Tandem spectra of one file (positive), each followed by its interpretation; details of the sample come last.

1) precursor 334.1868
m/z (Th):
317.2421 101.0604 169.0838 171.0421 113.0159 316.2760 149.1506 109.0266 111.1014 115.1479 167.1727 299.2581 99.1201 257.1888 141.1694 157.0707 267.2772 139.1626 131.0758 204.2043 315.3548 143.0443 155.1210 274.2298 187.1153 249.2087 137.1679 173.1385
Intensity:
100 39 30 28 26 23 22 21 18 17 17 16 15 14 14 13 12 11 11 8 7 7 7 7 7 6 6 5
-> Fragments with one fitting formula: 143.0443 C5H7N2O3+, 115.1479 C8H19+. No formula scored well. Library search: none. Elutes at 0.7 min.

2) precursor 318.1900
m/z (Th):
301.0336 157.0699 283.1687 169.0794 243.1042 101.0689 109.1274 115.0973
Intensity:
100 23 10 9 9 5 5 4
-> Composition C15H28NO6+; not identified further. This scan alone may not settle the call. Some main peaks are unassigned, so the spectrum may be mixed. Elutes at 0.9 min.

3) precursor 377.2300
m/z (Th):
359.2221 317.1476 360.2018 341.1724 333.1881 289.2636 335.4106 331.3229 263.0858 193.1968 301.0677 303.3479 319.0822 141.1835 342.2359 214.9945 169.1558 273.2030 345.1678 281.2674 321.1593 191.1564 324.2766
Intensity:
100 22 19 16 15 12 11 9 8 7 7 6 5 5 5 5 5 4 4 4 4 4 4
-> Precursor loses NH3 to 360.2018, H2O to 359.2221. No formula scored well. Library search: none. Elutes at 1.0 min.

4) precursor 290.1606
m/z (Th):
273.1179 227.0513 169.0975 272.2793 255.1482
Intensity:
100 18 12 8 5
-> Composition C13H24NO6+; not identified further. This scan alone may not settle the call. Some main peaks are unassigned, so the spectrum may be mixed. Elutes at 1.1 min.

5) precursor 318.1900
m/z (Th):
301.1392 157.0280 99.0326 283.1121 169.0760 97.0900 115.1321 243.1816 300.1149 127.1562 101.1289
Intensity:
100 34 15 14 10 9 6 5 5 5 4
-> Composition C15H28NO6+; not identified further. This scan alone may not settle the call. Some main peaks are unassigned, so the spectrum may be mixed. Elutes at 1.3 min.

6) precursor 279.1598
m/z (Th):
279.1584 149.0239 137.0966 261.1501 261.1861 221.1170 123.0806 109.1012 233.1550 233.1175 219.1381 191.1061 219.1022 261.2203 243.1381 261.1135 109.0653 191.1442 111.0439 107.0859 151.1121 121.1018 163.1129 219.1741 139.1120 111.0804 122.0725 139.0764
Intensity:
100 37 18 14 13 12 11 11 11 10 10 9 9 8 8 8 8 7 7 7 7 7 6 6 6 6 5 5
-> Likely formula C16H22O4 ([M+H]+, ion C16H23O4+). Elutes at 1.4 min.
Fragment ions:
- m/z 107.0859 C8H11+
- m/z 109.0653 C7H9O+
- m/z 109.1012 C8H13+
- m/z 111.0439 C6H7O2+
- m/z 111.0804 C7H11O+
- m/z 121.1018 C9H13+
- m/z 123.0806 C8H11O+
- m/z 137.0966 C9H13O+
- m/z 139.0764 C8H11O2+
- m/z 139.1120 C9H15O+
- m/z 149.0239 C8H5O3+
- m/z 151.1121 C10H15O+
- m/z 163.1129 C11H15O+
- m/z 191.1061 C12H15O2+
- m/z 191.1442 C13H19O+
- m/z 219.1022 C13H15O3+
- m/z 219.1381 C14H19O2+
- m/z 221.1170 C13H17O3+
- m/z 233.1175 C14H17O3+
- m/z 233.1550 C15H21O2+
- m/z 243.1381 C16H19O2+
- m/z 261.1501 C16H21O3+
- m/z 279.1584 C16H23O4+ precursor
Possible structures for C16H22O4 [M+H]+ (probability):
- 0.16 Dibutyl phthalate, CCCCOC(=O)c1ccccc1C(=O)OCCCC
- 0.05 Octyl hydrogen phthalate, CCCCCCCCOC(=O)c1ccccc1C(=O)O
- 0.79 none of these

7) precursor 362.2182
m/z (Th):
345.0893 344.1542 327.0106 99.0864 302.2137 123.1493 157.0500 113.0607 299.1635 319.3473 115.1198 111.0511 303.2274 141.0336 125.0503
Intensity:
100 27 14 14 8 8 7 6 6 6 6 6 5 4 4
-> Composition C17H32NO7+; not identified further. This scan alone may not settle the call. Some main peaks are unassigned, so the spectrum may be mixed. Elutes at 1.5 min.

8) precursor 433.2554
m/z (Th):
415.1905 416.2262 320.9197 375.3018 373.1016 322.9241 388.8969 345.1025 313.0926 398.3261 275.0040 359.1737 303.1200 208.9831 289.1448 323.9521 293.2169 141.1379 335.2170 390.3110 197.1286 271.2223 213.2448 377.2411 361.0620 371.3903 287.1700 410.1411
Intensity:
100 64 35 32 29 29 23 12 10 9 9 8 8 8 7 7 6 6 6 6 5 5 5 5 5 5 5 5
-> Tentative composition C25H37O6+. This scan alone may not settle the call. Elutes at 1.6 min.

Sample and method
Instrument: LTQ Velos ETD
Sample metadata: run type: blank; method: lipidomics LC-MS/MS positive mode
Title: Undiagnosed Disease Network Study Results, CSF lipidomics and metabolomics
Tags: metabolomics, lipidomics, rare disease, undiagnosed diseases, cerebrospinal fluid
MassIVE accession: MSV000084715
